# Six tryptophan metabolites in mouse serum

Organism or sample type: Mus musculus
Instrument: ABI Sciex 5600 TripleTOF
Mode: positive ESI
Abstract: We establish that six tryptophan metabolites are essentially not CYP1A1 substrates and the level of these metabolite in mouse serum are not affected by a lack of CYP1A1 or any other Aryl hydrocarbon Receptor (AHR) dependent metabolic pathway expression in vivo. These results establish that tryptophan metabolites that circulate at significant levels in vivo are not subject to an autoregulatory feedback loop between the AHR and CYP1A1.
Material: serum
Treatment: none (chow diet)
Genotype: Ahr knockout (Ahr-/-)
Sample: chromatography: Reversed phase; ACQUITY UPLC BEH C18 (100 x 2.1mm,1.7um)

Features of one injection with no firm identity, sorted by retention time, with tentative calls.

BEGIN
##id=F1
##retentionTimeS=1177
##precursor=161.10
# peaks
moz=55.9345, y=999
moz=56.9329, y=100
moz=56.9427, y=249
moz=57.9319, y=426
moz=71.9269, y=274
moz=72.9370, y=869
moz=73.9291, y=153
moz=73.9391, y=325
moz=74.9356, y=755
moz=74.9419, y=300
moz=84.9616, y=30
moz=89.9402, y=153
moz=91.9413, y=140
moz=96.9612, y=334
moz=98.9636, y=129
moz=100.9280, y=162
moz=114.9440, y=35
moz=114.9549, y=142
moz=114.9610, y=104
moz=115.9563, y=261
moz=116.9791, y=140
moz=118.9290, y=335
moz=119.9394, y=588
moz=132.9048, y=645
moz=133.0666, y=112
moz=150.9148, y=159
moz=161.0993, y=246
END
Reads as inorganic or metal-containing ion. Estimated probability 0.80. The spectrum may be mixed.

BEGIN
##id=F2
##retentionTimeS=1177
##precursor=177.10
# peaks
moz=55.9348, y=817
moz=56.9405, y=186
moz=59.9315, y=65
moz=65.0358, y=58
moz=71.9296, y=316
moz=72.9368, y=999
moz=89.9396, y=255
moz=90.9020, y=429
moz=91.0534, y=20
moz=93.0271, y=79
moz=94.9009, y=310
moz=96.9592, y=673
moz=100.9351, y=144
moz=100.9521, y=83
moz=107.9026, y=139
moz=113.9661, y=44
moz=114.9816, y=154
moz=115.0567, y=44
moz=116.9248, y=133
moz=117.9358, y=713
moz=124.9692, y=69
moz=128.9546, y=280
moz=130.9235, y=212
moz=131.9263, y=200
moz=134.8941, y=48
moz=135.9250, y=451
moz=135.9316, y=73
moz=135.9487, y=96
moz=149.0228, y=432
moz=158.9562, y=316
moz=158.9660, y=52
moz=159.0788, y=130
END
Reads as inorganic or metal-containing ion. Estimated probability 0.80.

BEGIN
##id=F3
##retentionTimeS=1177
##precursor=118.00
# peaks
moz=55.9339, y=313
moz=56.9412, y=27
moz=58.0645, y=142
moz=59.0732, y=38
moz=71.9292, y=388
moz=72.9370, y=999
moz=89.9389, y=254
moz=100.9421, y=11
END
Reads as inorganic or metal-containing ion. Estimated probability 0.80.

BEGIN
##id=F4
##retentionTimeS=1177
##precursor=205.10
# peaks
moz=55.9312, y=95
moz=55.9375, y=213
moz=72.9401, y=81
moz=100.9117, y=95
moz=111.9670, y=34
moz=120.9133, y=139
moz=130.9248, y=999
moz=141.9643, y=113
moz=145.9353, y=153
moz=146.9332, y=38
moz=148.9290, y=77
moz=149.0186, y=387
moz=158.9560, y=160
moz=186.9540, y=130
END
Reads as inorganic or metal-containing ion. A better scan would help confirm this. Estimated probability 0.78.

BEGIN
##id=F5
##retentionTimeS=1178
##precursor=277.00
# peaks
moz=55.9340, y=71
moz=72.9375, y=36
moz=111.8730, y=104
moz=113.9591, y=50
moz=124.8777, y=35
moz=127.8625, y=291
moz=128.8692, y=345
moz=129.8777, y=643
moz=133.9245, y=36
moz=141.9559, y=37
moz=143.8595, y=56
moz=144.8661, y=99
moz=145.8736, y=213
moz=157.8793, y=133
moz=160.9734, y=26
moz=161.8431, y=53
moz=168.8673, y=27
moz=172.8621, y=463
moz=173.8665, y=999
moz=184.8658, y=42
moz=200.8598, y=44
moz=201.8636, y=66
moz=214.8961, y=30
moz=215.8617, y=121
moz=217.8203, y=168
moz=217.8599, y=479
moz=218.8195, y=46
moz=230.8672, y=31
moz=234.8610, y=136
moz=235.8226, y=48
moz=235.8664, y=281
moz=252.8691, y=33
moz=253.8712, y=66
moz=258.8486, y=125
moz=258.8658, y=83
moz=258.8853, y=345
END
Reads as inorganic or metal-containing ion. Estimated probability 0.80.

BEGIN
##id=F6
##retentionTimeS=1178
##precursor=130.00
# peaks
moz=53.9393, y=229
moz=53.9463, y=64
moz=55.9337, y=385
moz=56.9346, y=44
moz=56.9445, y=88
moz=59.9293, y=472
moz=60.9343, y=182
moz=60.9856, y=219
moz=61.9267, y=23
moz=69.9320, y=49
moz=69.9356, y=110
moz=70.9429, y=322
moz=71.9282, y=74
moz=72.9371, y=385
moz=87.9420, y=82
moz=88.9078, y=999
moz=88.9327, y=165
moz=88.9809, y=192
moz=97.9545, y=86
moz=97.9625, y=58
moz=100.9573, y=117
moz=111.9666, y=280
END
Reads as inorganic or metal-containing ion. Estimated probability 0.80.

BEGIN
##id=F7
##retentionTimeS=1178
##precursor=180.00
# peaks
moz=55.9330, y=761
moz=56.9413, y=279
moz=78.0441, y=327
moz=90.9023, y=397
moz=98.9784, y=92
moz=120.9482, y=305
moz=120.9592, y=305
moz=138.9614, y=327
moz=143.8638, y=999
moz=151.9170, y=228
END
Reads as inorganic or metal-containing ion. A better scan would help confirm this. Estimated probability 0.78.

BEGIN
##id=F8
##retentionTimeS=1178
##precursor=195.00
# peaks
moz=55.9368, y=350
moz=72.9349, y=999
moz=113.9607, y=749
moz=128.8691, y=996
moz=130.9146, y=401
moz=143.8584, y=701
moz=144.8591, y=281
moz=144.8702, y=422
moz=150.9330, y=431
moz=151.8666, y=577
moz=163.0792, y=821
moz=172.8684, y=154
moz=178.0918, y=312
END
Reads as inorganic or metal-containing ion. Estimated probability 0.80.
